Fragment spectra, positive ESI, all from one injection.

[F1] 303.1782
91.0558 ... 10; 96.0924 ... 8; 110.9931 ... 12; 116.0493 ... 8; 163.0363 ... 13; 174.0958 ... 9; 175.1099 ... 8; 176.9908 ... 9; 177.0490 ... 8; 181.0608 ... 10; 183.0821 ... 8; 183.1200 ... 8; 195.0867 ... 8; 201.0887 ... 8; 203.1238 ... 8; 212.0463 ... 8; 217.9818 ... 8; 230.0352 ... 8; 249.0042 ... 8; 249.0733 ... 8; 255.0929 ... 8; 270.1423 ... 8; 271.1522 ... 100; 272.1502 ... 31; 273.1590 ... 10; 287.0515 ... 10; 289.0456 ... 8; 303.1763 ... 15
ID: Mass differences fit CH4O to 271.1522. Formula: undetermined. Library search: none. Retention 3.4 min.

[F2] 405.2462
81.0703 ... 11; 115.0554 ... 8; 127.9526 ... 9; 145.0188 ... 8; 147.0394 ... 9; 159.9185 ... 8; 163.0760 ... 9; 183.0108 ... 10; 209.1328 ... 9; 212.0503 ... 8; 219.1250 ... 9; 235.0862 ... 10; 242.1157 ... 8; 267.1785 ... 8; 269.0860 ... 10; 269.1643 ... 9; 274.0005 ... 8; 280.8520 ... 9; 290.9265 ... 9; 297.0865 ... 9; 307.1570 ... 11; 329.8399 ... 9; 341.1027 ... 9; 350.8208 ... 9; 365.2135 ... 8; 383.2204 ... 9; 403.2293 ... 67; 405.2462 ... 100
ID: Fragments with one fitting formula: 115.0554 C9H7+, 81.0703 C6H9+. Formula: undetermined. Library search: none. Retention 3.7 min.

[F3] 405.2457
97.0635 ... 4; 105.0724 ... 4 = C5H10FO+; 135.0838 ... 4; 149.0619 ... 4; 180.9056 ... 4; 189.0661 ... 4; 195.1200 ... 4; 227.0476 ... 4; 238.8692 ... 4; 243.1533 ... 4; 263.0609 ... 6; 265.1093 ... 4; 272.0625 ... 4; 274.0271 ... 4; 283.1559 ... 4; 284.8714 ... 4; 290.1100 ... 4; 313.0559 ... 4; 313.1755 ... 4; 322.2046 ... 4; 346.1742 ... 4; 361.1592 ... 5; 371.2374 ... 3; 372.1535 ... 4; 387.2347 ... 100 = C21H33F2O4+ (H2O lost); 388.2400 ... 18; 389.2427 ... 4; 405.2443 ... 46 = C21H35F2O5+ (precursor)
ID: Best ion formula, uncertain: C21H35F2O5+. (p = 0.68). Retention 3.8 min.
Candidates for C21H34F2O5 [M+H]+, with the chance of each: 46% cobiprostone, CCC(C)CC(F)(F)C1(O)CCC2C(CC(=O)C2CCCCCCC(=O)O)O1; 54% something else

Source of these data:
Acquired on: maXis
Preparation in this study: Rhizosphere extracted with 80% methanol; maXis QTOF, C18 column, positive mode, 5 µL injection.
This injection: extract: 80% methanol; run type: medium control; method: C18 column, positive mode, maXis
Title: 2015 10 05 BacilliInteractions
Tags: Bacillus Interaction Rhizosphere, Maize
Accession: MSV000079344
